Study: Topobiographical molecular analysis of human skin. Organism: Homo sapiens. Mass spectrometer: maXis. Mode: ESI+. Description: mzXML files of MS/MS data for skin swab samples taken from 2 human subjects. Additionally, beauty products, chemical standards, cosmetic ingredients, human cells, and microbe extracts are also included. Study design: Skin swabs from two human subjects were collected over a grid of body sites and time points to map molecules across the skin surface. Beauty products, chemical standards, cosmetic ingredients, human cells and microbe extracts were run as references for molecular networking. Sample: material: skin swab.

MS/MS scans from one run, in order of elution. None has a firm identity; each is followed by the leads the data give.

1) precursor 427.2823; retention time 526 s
DOMINANT (above 30% of base peak): m/z 427.280 [C25H40NaO4+ precursor]
INTERMEDIATE (5-30%): m/z 127.075 [C7H11O2+] / 299.201 [C20H27O2+ (loss of C5H13NaO2)] / 307.262 / 308.261 / 329.170 [C18H26NaO4+ (loss of C7H14)] / 425.290
MINOR (below 5%): m/z 93.072 / 95.089 / 109.099 / 131.083 / 141.093 / 168.093 / 245.219 / 307.097 / 309.278 [C20H37O2+ (loss of C5H3NaO2)] / 318.191 / 425.369
-> Ion formula probably C25H40NaO4+. Another ion of the same compound would help confirm this. Confidence 0.70.

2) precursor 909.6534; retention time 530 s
DOMINANT (above 30% of base peak): m/z 175.015 [C6H8O4P+] / 315.171 / 455.327
INTERMEDIATE (5-30%): m/z 316.175 / 456.331
MINOR (below 5%): m/z 176.018 / 193.026 / 457.333 / 909.643 [C52H95O8P2+ precursor]
-> Ion formula probably C52H95O8P2+. Confidence 0.65.
Chance of each structure for C26H47O4P [2M+H]+: bis(8-methylnonyl) phenyl phosphate, CC(C)CCCCCCCOP(=O)(OCCCCCCCC(C)C)Oc1ccccc1, p=0.17; didecyl phenyl phosphate, CCCCCCCCCCOP(=O)(OCCCCCCCCCC)Oc1ccccc1, p=0.12; (4-hydroxyphenyl) bis(8-methylnonyl) phosphite, CC(C)CCCCCCCOP(OCCCCCCCC(C)C)Oc1ccc(O)cc1, p=0.07; none of these, p=0.64

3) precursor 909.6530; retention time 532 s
DOMINANT (above 30% of base peak): m/z 175.014 [C6H8O4P+] / 315.171 / 455.327
INTERMEDIATE (5-30%): m/z 176.017 / 316.174 / 456.331
MINOR (below 5%): m/z 193.025 [C6H10O5P+] / 457.332 / 909.644 [C52H95O8P2+ precursor]
-> Ion formula probably C52H95O8P2+. Confidence 0.65.
Chance of each structure for C26H47O4P [2M+H]+: bis(8-methylnonyl) phenyl phosphate, CC(C)CCCCCCCOP(=O)(OCCCCCCCC(C)C)Oc1ccccc1, p=0.17; didecyl phenyl phosphate, CCCCCCCCCCOP(=O)(OCCCCCCCCCC)Oc1ccccc1, p=0.12; (4-hydroxyphenyl) bis(8-methylnonyl) phosphite, CC(C)CCCCCCCOP(OCCCCCCCC(C)C)Oc1ccc(O)cc1, p=0.07; none of these, p=0.64

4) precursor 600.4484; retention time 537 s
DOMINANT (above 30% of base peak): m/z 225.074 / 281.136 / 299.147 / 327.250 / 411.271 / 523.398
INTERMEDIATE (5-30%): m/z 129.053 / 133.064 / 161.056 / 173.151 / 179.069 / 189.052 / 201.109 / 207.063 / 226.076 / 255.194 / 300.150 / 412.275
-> Ion formula probably C34H63O8+. The selected precursor is its M+1 isotope peak. Confidence 0.57.

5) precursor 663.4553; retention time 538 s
DOMINANT (above 30% of base peak): m/z 327.075 / 383.137 [C22H24O4P+] / 439.202 [C26H32O4P+] / 663.451 [C42H64O4P+ precursor]
INTERMEDIATE (5-30%): m/z 141.112 / 147.118 [C11H15+] / 251.043 [C12H12O4P+] / 307.109 / 310.281 / 326.163 / 329.093 / 384.141 / 440.206 / 495.268 [C30H40O4P+ (loss of C12H24)] / 551.328 [C34H48O4P+ (loss of C8H16)] / 607.390 [C38H56O4P+ (loss of C4H8)] / 608.396 / 661.468
-> [M+H]+ of C42H63O4P; a weak lead is Tris(2,4-di-tert-butylphenyl)phosphate, CC(C)(C)c1ccc(OP(=O)(Oc2ccc(C(C)(C)C)cc2C(C)(C)C)Oc2ccc(C(C)(C)C)cc2C(C)(C)C)c(C(C)(C)C)c1 or something close to it. Confidence 0.54.
Chance of each structure for C42H63O4P [M+H]+: Tris(2,4-di-tert-butylphenyl)phosphate, CC(C)(C)c1ccc(OP(=O)(Oc2ccc(C(C)(C)C)cc2C(C)(C)C)Oc2ccc(C(C)(C)C)cc2C(C)(C)C)c(C(C)(C)C)c1, p=0.32; none of these, p=0.68

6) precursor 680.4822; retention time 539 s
DOMINANT (above 30% of base peak): m/z 327.075 / 383.139 [C22H24O4P+] / 439.202 [C26H32O4P+] / 663.451 [C42H64O4P+ (loss of NH3)] / 664.456
INTERMEDIATE (5-30%): m/z 251.045 [C12H12O4P+] / 283.260 / 308.150 / 328.078 / 337.101 / 365.132 / 384.143 / 440.204 / 494.346 / 495.264 [C30H40O4P+ (loss of C12H27N)] / 496.271 / 607.388 [C38H56O4P+ (loss of C4H11N)] / 665.459
-> Likely Tris(2,4-di-tert-butylphenyl)phosphate, CC(C)(C)c1ccc(OP(=O)(Oc2ccc(C(C)(C)C)cc2C(C)(C)C)Oc2ccc(C(C)(C)C)cc2C(C)(C)C)c(C(C)(C)C)c1 (C42H63O4P, [M+NH4]+). Confidence 0.82.
Chance of each structure for C42H63O4P [M+NH4]+: Tris(2,4-di-tert-butylphenyl)phosphate, CC(C)(C)c1ccc(OP(=O)(Oc2ccc(C(C)(C)C)cc2C(C)(C)C)Oc2ccc(C(C)(C)C)cc2C(C)(C)C)c(C(C)(C)C)c1, p=0.82; none of these, p=0.18

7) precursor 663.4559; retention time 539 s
DOMINANT (above 30% of base peak): m/z 327.076 / 383.137 [C22H24O4P+] / 607.390 [C38H56O4P+ (loss of C4H8)] / 663.453 [C42H64O4P+ precursor]
INTERMEDIATE (5-30%): m/z 141.112 / 251.043 [C12H12O4P+] / 328.078 / 384.141 / 401.221 [C24H34O3P+] / 426.365 / 439.200 [C26H32O4P+] / 440.205 / 495.265 [C30H40O4P+ (loss of C12H24)] / 551.323 [C34H48O4P+ (loss of C8H16)] / 552.320 / 608.395 / 643.463
MINOR (below 5%): m/z 273.170
-> Likely Tris(2,4-di-tert-butylphenyl)phosphate, CC(C)(C)c1ccc(OP(=O)(Oc2ccc(C(C)(C)C)cc2C(C)(C)C)Oc2ccc(C(C)(C)C)cc2C(C)(C)C)c(C(C)(C)C)c1 (C42H63O4P, [M+H]+). Likely class: Organic phosphoric acids and derivatives. Confidence 0.72.
Chance of each structure for C42H63O4P [M+H]+: Tris(2,4-di-tert-butylphenyl)phosphate, CC(C)(C)c1ccc(OP(=O)(Oc2ccc(C(C)(C)C)cc2C(C)(C)C)Oc2ccc(C(C)(C)C)cc2C(C)(C)C)c(C(C)(C)C)c1, p=0.72; none of these, p=0.28

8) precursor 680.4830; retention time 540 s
DOMINANT (above 30% of base peak): m/z 383.139 [C22H24O4P+] / 439.201 [C26H32O4P+] / 663.452 [C42H64O4P+ (loss of NH3)] / 664.456
INTERMEDIATE (5-30%): m/z 283.260 / 327.076 / 328.082 / 365.137 / 384.141 / 440.203 / 495.263 [C30H40O4P+ (loss of C12H27N)] / 496.266 / 607.388 [C38H56O4P+ (loss of C4H11N)] / 608.395 / 665.457
MINOR (below 5%): m/z 147.115 [C11H15+] / 337.102 / 345.174
-> Likely Tris(2,4-di-tert-butylphenyl)phosphate, CC(C)(C)c1ccc(OP(=O)(Oc2ccc(C(C)(C)C)cc2C(C)(C)C)Oc2ccc(C(C)(C)C)cc2C(C)(C)C)c(C(C)(C)C)c1 (C42H63O4P, [M+NH4]+). Confidence 0.83.
Chance of each structure for C42H63O4P [M+NH4]+: Tris(2,4-di-tert-butylphenyl)phosphate, CC(C)(C)c1ccc(OP(=O)(Oc2ccc(C(C)(C)C)cc2C(C)(C)C)Oc2ccc(C(C)(C)C)cc2C(C)(C)C)c(C(C)(C)C)c1, p=0.83; none of these, p=0.17

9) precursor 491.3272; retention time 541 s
DOMINANT (above 30% of base peak): m/z 491.325
INTERMEDIATE (5-30%): m/z 337.153 [C16H27NaO4P+ (loss of C11H22)] / 351.166 [C17H29NaO4P+ (loss of C10H20)]
MINOR (below 5%): m/z 95.081 / 119.083 / 175.016 / 176.019 / 177.014 / 196.990 / 211.137 / 338.164 / 352.175 / 460.318 / 471.348 / 488.357 / 489.321
-> Likely formula C27H49O4P ([M+Na]+, ion C27H49NaO4P+). Another ion of the same compound would help confirm this. Confidence 0.73.

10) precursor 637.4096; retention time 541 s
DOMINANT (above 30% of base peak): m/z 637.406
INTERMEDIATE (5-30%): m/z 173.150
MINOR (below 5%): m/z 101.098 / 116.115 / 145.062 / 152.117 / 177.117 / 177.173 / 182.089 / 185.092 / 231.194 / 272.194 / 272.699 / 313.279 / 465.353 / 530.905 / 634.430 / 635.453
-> Ion formula probably C34H62KO8+. Another ion of the same compound would help confirm this.

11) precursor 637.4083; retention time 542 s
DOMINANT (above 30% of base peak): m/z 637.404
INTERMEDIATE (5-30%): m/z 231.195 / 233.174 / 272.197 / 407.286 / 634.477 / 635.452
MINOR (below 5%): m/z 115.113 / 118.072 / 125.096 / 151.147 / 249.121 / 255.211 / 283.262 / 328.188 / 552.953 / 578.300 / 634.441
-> Ion formula probably C34H62KO8+. Another ion of the same compound would help confirm this.

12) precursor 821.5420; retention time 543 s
DOMINANT (above 30% of base peak): m/z 821.537 [C44H78NaO12+ precursor]
INTERMEDIATE (5-30%): m/z 365.135 / 695.401 [C35H60NaO12+ (loss of C9H18)]
MINOR (below 5%): m/z 111.044 [C6H7O2+] / 177.091 [C11H13O2+] / 355.281 / 366.136 / 495.284 [C25H44NaO8+] / 549.330 / 550.332 / 569.251 [C26H42NaO12+] / 696.401 / 800.550 / 817.574 / 818.402 / 818.582 / 819.524 / 819.579
-> Ion formula probably C44H78NaO12+. Another ion of the same compound would help confirm this. Confidence 0.56.

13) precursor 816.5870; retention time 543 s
DOMINANT (above 30% of base peak): m/z 365.135 / 799.554 [C44H79O12+ (loss of NH3)] / 816.580 [C44H82NO12+ precursor]
INTERMEDIATE (5-30%): m/z 101.059 [C5H9O2+] / 111.042 [C6H7O2+] / 129.052 [C6H9O3+] / 201.114 / 327.250 [C19H35O4+] / 329.159 [C16H25O7+] / 393.214 / 401.215 [C20H33O8+] / 455.303 [C25H43O7+] / 473.305 [C25H45O8+] / 652.593 / 674.414 [C34H60NO12+ (loss of C10H22)] / 695.398 / 800.556 / 813.635
-> Ion formula probably C44H82NO12+. This scan alone may not settle the call. Confidence 0.70.

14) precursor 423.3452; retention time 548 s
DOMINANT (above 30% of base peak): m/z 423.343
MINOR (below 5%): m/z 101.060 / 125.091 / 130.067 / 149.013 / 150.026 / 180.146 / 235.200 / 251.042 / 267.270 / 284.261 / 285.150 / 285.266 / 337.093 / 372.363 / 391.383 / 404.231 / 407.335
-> Ion formula C24H48NaO4+; adduct and structure open. Another ion of the same compound would help confirm this.

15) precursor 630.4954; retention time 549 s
DOMINANT (above 30% of base peak): m/z 283.259 [C18H35O2+] / 341.267 [C20H37O4+] / 613.465 [C35H65O8+ (loss of NH3)]
INTERMEDIATE (5-30%): m/z 101.060 [C5H9O2+] / 129.053 [C6H9O3+] / 173.155 [C10H21O2+] / 185.133 [C14H17+] / 214.152 / 231.191 [C13H27O3+] / 342.273 / 343.174 [C17H27O7+] / 411.360 / 469.312 / 487.328 [C26H47O8+ (loss of C9H21N)] / 488.323 [C25H46NO8+ (loss of C10H22)] / 614.469 / 615.468 / 630.491
-> Likely formula C35H64O8 ([M+NH4]+, ion C35H68NO8+). Confidence 0.90.

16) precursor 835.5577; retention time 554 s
DOMINANT (above 30% of base peak): m/z 835.554 [C45H80NaO12+ precursor]
INTERMEDIATE (5-30%): m/z 365.132 / 366.140 / 563.351 / 583.274 [C27H44NaO12+] / 709.408 [C36H62NaO12+ (loss of C9H18)] / 831.602 / 832.598 / 833.529
MINOR (below 5%): m/z 109.105 / 175.136 / 177.091 [C11H13O2+] / 309.281 [C20H37O2+] / 310.277 / 495.298 [C27H43O8+] / 564.352 / 710.416 / 833.642
-> Ion formula probably C45H80NaO12+. Another ion of the same compound would help confirm this. Confidence 0.57.

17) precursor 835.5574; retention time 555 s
DOMINANT (above 30% of base peak): m/z 835.553 [C45H80NaO12+ precursor]
INTERMEDIATE (5-30%): m/z 709.412 [C36H62NaO12+ (loss of C9H18)]
MINOR (below 5%): m/z 111.041 [C4H8NaO2+] / 141.112 / 233.156 / 309.278 / 341.266 / 342.267 / 365.134 / 495.284 [C25H44NaO8+] / 509.309 / 563.354 / 564.365 / 710.411 / 815.582 / 831.605 / 832.604 / 833.541
-> Ion formula probably C45H80NaO12+. Another ion of the same compound would help confirm this. Confidence 0.69.

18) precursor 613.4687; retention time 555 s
DOMINANT (above 30% of base peak): m/z 341.268 [C20H37O4+]
INTERMEDIATE (5-30%): m/z 111.042 [C6H7O2+] / 129.053 [C6H9O3+] / 177.091 [C11H13O2+] / 187.154 / 215.126 [C11H19O4+] / 255.191 [C15H27O3+] / 283.260 [C18H35O2+] / 309.277 [C20H37O2+] / 327.252 [C19H35O4+] / 328.253 / 342.272 / 377.192 / 411.362 / 487.329 [C26H47O8+ (loss of C9H18)] / 569.294 / 610.466 / 613.473
-> Ion formula probably C35H65O8+. Another ion of the same compound would help confirm this. Confidence 0.71.

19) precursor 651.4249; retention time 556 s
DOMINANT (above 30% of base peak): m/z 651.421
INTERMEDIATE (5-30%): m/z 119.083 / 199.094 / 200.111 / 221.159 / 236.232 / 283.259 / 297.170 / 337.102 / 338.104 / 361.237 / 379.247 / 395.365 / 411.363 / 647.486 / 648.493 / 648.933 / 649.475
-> Ion formula probably C35H64KO8+. Another ion of the same compound would help confirm this.

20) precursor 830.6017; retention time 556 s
DOMINANT (above 30% of base peak): m/z 830.597 [C45H84NO12+ precursor]
INTERMEDIATE (5-30%): m/z 111.044 [C6H7O2+] / 129.052 [C6H9O3+] / 201.110 [C10H17O4+] / 255.193 [C15H27O3+] / 341.267 [C20H37O4+] / 365.137 [C22H21O5+] / 509.306 / 541.368 [C30H53O8+] / 563.352 / 687.428 [C36H63O12+ (loss of C9H21N)] / 709.405 / 813.566 [C45H81O12+ (loss of NH3)] / 814.575 / 828.138 / 828.494 / 828.571 / 828.629
-> Likely formula C45H80O12 ([M+NH4]+, ion C45H84NO12+). This scan alone may not settle the call. Confidence 0.76.

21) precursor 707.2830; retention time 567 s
DOMINANT (above 30% of base peak): m/z 365.133
INTERMEDIATE (5-30%): m/z 310.279 / 366.138 / 367.140 / 504.395 / 703.616
MINOR (below 5%): m/z 117.091 [C6H13O2+] / 178.132 / 214.065 / 233.173 [C12H25O4+] / 283.255 / 309.275 / 616.484 / 689.547 / 704.492 / 704.629 / 705.226 / 705.518
-> [2M+Na]+ of C20H22O5; best candidate, uncertain: Di(propylene glycol) dibenzoate, CC(COCC(C)OC(=O)c1ccccc1)OC(=O)c1ccccc1. Another ion of the same compound would help confirm this. Confidence 0.50.

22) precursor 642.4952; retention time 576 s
DOMINANT (above 30% of base peak): m/z 161.058 [C10H9O2+] / 181.047 [C9H9O4+] / 207.064 [C11H11O4+] / 213.072 [C10H13O5+] / 235.058 [C12H11O5+] / 253.068 [C12H13O6+] / 309.131 [C16H21O6+] / 310.133 / 327.142 [C16H23O7+] / 383.205 / 439.266 / 495.328
INTERMEDIATE (5-30%): m/z 133.063 [C9H9O+] / 179.068 [C10H11O3+] / 189.052 [C11H9O3+] / 328.142 / 384.211 / 455.336 [C26H47O6+ (loss of C10H21NO2)]
-> Likely formula C36H64O8 ([M+NH4]+, ion C36H68NO8+). Confidence 0.76.

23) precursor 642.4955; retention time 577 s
DOMINANT (above 30% of base peak): m/z 181.049 [C9H9O4+] / 213.074 [C10H13O5+] / 253.069 [C12H13O6+] / 309.132 [C16H21O6+] / 327.141 [C16H23O7+] / 383.205 / 439.266 / 455.334 [C26H47O6+ (loss of C10H21NO2)]
INTERMEDIATE (5-30%): m/z 161.058 [C10H9O2+] / 179.067 / 207.064 [C11H11O4+] / 235.058 [C12H11O5+] / 310.138 / 325.198 [C18H29O5+] / 384.210 / 440.268 / 495.332 / 551.391
-> Likely formula C36H64O8 ([M+NH4]+, ion C36H68NO8+). Confidence 0.76.

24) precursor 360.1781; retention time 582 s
DOMINANT (above 30% of base peak): m/z 163.074 [C10H11O2+ (loss of C10H15NO3)]
INTERMEDIATE (5-30%): m/z 105.033 [C7H5O+] / 164.078
MINOR (below 5%): m/z 91.052 / 106.036 / 107.964 / 115.053 / 151.096 / 165.076 / 183.096 / 270.848 / 285.177 / 291.188 / 345.231
-> [M+NH4]+ of C20H22O5; probably Di(propylene glycol) dibenzoate, CC(COCC(C)OC(=O)c1ccccc1)OC(=O)c1ccccc1 or a near isomer. Likely class: Benzene and substituted derivatives. Confidence 0.83.
Chance of each structure for C20H22O5 [M+NH4]+: Di(propylene glycol) dibenzoate, CC(COCC(C)OC(=O)c1ccccc1)OC(=O)c1ccccc1, p=0.34; 2-(2-benzoyloxypropoxy)propyl benzoate, CC(COC(=O)c1ccccc1)OCC(C)OC(=O)c1ccccc1, p=0.14; 2-(1-benzoyloxypropan-2-yloxy)propyl benzoate, CC(COC(=O)c1ccccc1)OC(C)COC(=O)c1ccccc1, p=0.06; 3-(3-benzoyloxypropoxy)propyl benzoate, O=C(OCCCOCCCOC(=O)c1ccccc1)c1ccccc1, p=0.04; none of these, p=0.42

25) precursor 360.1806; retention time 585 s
DOMINANT (above 30% of base peak): m/z 163.074 [C10H11O2+ (loss of C10H15NO3)]
INTERMEDIATE (5-30%): m/z 105.032 [C7H5O+] / 164.078
MINOR (below 5%): m/z 97.085 / 104.074 / 106.035 / 149.018 / 166.086 / 181.119 / 189.139 / 233.083 / 344.149
-> [M+NH4]+ of C20H22O5; probably Di(propylene glycol) dibenzoate, CC(COCC(C)OC(=O)c1ccccc1)OC(=O)c1ccccc1 or a near isomer. Likely class: Benzene and substituted derivatives. Confidence 0.83.
Chance of each structure for C20H22O5 [M+NH4]+: Di(propylene glycol) dibenzoate, CC(COCC(C)OC(=O)c1ccccc1)OC(=O)c1ccccc1, p=0.34; 2-(2-benzoyloxypropoxy)propyl benzoate, CC(COC(=O)c1ccccc1)OCC(C)OC(=O)c1ccccc1, p=0.14; 2-(1-benzoyloxypropan-2-yloxy)propyl benzoate, CC(COC(=O)c1ccccc1)OC(C)COC(=O)c1ccccc1, p=0.06; 3-(3-benzoyloxypropoxy)propyl benzoate, O=C(OCCCOCCCOC(=O)c1ccccc1)c1ccccc1, p=0.04; none of these, p=0.42
